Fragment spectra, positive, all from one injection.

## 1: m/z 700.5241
337.288;26 [C25H37+] 364.271;100 390.283;3 682.546;15
Call: Ion formula C39H75NO7P+; adduct and structure open. Class: Glycerophospholipids. This scan alone may not settle the call. Elutes at 44.6 min.

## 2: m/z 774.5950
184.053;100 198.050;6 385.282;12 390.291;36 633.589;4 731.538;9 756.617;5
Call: Tentative composition C43H85NO8P+. Elutes at 44.2 min.

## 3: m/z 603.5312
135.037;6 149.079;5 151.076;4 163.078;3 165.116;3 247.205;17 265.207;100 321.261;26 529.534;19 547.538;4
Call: Tentative composition C39H71O4+. This scan alone may not settle the call. Elutes at 44.8 min.

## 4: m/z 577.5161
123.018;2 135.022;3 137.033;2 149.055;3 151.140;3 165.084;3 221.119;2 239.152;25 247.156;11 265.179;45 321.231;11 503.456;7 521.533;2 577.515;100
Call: Ion formula C37H69O4+; adduct and structure open. This scan alone may not settle the call. Elutes at 44.6 min.

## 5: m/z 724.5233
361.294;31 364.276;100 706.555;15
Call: Ion formula C41H75NO7P+; adduct and structure open. This scan alone may not settle the call. Elutes at 44.1 min.

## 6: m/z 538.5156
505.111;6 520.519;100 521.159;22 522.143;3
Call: Ion formula C34H68NO3+; adduct and structure open. This scan alone may not settle the call. Some main peaks are unassigned, so the spectrum may be mixed. Elutes at 44.1 min.

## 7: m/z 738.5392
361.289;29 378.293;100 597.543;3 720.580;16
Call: Tentative composition C42H77NO7P+. This scan alone may not settle the call. Elutes at 44.9 min.

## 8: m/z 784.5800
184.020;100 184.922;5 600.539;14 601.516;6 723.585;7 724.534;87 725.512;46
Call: Tentative composition C44H83NO8P+. This scan alone may not settle the call. Elutes at 44.1 min.

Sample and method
Organism or sample type: Homo sapiens
MS platform: LTQ Orbitrap Velos
Preparation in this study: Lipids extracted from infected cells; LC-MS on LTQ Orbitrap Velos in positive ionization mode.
Time: 60 h post-infection
Dose: MOI 5
Strain: 2B4
Method: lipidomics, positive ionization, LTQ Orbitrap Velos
Material: cells
Treatment: mock infection
Dataset: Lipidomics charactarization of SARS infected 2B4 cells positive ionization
